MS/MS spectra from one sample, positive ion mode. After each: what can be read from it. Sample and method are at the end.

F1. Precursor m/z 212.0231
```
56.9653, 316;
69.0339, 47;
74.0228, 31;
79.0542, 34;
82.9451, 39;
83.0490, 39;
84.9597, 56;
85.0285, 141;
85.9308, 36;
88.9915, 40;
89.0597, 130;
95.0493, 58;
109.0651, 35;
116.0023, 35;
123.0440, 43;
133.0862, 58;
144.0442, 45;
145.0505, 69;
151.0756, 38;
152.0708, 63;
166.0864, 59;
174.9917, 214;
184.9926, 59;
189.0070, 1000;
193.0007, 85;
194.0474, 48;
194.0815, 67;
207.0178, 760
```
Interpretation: Reads as metal adduct ion. It comes off at 40 s.

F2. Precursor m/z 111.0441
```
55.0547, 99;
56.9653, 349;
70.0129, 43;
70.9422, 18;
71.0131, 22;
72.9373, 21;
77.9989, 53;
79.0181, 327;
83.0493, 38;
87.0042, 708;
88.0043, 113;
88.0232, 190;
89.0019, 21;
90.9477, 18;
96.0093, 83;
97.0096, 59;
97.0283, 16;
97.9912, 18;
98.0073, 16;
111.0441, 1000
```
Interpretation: Composition C6H7O2+; not identified further. A better scan would help confirm this. Much of the strong signal is not assigned to this ion. It comes off at 37 s.

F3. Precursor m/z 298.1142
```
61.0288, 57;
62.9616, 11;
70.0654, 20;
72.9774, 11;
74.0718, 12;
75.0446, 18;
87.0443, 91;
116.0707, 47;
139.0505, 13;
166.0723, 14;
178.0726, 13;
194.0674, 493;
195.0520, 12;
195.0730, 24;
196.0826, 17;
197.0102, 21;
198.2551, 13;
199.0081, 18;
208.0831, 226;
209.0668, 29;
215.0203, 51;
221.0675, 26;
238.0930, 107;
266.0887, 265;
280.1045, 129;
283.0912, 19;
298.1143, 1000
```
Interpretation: Composition C11H16N5O5+; not identified further. A better scan would help confirm this. It comes off at 37 s.
Fragment ions: 298.1143 C11H16N5O5+ (precursor); 280.1045 C11H14N5O4+ loss of H2O; 266.0887 C10H12N5O4+ loss of CH4O; 238.0930 C9H12N5O3+ loss of C2H4O2; 221.0675 C9H9N4O3+ loss of C2H7NO2; 209.0668 C8H9N4O3+ loss of C3H7NO2; 208.0831 C8H10N5O2+ loss of C3H6O3; 194.0674 C7H8N5O2+; 116.0707 C5H10NO2+; 87.0443 C4H7O2+; 70.0654 C4H8N+; 61.0288 C2H5O2+

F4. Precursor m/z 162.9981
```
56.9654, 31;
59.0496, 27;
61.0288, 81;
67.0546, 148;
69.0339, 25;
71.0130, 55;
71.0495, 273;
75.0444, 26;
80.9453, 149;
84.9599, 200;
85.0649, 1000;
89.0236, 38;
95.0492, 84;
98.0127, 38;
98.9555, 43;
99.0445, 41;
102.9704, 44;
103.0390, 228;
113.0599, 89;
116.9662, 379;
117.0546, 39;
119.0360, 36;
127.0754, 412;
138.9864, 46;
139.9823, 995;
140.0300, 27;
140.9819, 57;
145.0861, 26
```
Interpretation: Reads as inorganic or metal-containing ion. A better scan would help confirm this. It comes off at 40 s.

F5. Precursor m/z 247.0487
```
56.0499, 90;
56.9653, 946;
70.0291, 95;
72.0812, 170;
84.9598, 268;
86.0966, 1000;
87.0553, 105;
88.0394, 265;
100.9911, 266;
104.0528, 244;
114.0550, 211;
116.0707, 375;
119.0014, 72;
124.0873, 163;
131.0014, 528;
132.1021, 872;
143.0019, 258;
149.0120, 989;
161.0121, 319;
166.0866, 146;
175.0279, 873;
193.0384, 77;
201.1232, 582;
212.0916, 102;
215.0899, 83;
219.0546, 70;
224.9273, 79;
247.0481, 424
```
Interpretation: Mass differences fit C6H10O4 to 100.9911. Fragments with one fitting formula: 116.0707 C5H10NO2+, 114.0550 C5H8NO2+, 88.0394 C3H6NO2+, 87.0553 C3H7N2O+, 72.0812 C4H10N+, 70.0291 C3H4NO+, 56.0499 C3H6N+. No confident formula. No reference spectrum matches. It comes off at 43 s.

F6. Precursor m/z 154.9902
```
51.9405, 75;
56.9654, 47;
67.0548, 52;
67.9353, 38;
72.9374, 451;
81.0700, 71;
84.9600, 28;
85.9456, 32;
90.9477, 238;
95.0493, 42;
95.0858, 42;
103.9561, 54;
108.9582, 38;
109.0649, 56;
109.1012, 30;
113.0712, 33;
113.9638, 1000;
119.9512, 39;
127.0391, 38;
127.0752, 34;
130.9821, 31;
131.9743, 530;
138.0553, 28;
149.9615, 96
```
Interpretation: Reads as inorganic or metal-containing ion. It comes off at 43 s.

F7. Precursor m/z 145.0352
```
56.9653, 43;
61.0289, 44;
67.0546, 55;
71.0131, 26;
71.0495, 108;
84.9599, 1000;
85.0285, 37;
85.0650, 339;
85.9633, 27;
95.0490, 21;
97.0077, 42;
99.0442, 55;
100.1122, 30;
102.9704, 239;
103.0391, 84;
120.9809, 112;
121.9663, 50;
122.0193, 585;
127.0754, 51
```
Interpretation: Fragments with one fitting formula: 103.0391 C4H7O3+, 99.0442 C5H7O2+. No confident formula. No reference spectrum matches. It comes off at 40 s.

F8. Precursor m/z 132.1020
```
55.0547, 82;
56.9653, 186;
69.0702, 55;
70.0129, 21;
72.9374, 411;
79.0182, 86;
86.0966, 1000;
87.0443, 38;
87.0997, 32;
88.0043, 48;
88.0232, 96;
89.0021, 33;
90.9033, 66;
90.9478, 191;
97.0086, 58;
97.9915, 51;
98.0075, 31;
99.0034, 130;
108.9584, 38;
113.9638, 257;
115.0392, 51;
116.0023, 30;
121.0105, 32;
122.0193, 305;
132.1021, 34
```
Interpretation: Likely formula C6H13NO2 ([M+H]+, ion C6H14NO2+). Much of the strong signal is not assigned to this ion. It comes off at 38 s.

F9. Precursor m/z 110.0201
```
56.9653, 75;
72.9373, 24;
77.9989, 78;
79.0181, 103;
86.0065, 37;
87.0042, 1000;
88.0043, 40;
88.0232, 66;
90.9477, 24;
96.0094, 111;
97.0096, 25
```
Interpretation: Likely magnesium adduct ion: MgC2H4N3O+. A better scan would help confirm this. It comes off at 45 s.

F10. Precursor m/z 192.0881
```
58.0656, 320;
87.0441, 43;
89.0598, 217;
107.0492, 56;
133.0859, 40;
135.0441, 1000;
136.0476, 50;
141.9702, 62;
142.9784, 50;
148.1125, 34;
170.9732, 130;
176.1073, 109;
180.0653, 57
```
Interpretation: Composition C8H10N5O+; not identified further. A better scan would help confirm this. It comes off at 41 s.

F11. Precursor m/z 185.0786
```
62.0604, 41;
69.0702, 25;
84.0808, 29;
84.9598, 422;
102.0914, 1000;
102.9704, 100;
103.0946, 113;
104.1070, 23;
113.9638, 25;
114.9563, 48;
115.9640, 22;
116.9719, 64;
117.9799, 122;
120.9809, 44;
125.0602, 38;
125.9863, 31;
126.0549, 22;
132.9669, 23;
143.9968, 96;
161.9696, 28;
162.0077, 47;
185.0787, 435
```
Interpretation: Composition C7H14NaO4+; not identified further. Another ion of the same compound would help confirm this. Much of the strong signal is not assigned to this ion. It comes off at 40 s.

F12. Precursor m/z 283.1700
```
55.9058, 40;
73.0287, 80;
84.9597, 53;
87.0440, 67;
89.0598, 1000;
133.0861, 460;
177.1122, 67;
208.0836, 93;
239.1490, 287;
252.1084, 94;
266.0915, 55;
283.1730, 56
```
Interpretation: Fragments with one fitting formula: 133.0861 C6H13O3+, 89.0598 C4H9O2+, 87.0440 C4H7O2+, 73.0287 C3H5O2+. No confident formula. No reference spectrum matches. It comes off at 45 s.

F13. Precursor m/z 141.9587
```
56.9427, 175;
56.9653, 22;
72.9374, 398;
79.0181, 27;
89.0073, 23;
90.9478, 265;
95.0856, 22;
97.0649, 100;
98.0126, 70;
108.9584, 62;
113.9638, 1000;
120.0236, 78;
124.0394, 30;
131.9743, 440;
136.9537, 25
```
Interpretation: Reads as inorganic or metal-containing ion. It comes off at 41 s.

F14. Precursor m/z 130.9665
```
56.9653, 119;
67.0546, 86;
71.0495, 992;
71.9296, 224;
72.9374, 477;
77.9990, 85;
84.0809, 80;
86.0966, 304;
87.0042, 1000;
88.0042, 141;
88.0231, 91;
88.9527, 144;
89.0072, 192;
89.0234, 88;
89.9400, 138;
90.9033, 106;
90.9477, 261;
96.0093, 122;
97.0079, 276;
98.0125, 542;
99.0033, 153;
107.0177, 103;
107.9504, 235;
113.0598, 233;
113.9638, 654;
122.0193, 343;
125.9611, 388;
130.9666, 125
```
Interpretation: Likely iron adduct ion: FeC2H5NO2+. A better scan would help confirm this. It comes off at 44 s.

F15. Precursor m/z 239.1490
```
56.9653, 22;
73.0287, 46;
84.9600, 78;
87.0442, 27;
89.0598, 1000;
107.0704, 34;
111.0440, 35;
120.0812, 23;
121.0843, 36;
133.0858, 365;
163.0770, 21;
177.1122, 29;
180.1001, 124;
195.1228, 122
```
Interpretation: Likely pentaethylene glycol, OCCOCCOCCOCCOCCO (C10H22O6, [M+H]+). Likely class: Organooxygen compounds. It comes off at 39 s.
Fragment ions: 195.1228 C8H19O5+ loss of C2H4O; 133.0858 C6H13O3+; 89.0598 C4H9O2+; 73.0287 C3H5O2+
Candidates for C10H22O6 [M+H]+, with the chance of each: pentaethylene glycol, OCCOCCOCCOCCOCCO: 0.85; other: 0.15

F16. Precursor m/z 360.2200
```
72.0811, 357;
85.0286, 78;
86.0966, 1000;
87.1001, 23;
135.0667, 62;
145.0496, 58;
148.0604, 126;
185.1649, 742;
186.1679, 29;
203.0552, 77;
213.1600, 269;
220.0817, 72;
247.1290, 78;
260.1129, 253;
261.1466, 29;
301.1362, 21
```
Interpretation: Fragments with one fitting formula: 86.0966 C5H12N+, 85.0286 C4H5O2+, 72.0811 C4H10N+. No confident formula. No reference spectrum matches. It comes off at 38 s.

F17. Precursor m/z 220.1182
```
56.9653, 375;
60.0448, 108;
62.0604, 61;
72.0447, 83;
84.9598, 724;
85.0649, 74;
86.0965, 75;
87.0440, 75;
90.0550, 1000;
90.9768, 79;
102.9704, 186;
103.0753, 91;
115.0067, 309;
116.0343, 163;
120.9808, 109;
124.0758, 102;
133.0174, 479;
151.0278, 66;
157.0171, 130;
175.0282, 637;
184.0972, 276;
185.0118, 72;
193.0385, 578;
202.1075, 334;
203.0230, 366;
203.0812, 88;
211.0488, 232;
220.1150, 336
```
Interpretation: [M+H]+ of C9H17NO5; a weak lead is pantothenic acid, CC(C)(CO)C(O)C(=O)NCCC(=O)O or something close to it. Much of the strong signal is not assigned to this ion. It comes off at 38 s.

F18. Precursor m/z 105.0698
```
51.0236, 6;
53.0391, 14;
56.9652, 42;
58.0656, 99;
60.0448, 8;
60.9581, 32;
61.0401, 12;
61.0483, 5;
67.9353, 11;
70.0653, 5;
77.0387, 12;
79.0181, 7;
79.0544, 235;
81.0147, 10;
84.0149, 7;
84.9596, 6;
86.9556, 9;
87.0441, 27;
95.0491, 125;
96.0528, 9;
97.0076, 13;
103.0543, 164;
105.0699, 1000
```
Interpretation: Composition C8H9+; not identified further. It comes off at 44 s.

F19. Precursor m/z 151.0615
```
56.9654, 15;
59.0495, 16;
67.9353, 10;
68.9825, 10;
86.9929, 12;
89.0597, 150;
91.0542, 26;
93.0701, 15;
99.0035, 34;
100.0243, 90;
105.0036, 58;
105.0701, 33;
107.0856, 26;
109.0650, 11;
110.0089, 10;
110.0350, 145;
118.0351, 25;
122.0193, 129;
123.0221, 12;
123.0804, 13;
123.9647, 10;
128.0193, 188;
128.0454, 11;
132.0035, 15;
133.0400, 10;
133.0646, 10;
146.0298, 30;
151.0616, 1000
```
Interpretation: Best ion formula, uncertain: C6H7N4O+. This spectrum alone may not be enough to confirm it. It comes off at 43 s.

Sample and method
Source given for the study: environmental samples
Acquired on: Q Exactive
Preparation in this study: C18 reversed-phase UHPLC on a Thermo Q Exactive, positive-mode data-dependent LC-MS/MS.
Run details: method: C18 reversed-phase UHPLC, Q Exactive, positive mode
Data set: EMP 500 Metabolomics
Keywords: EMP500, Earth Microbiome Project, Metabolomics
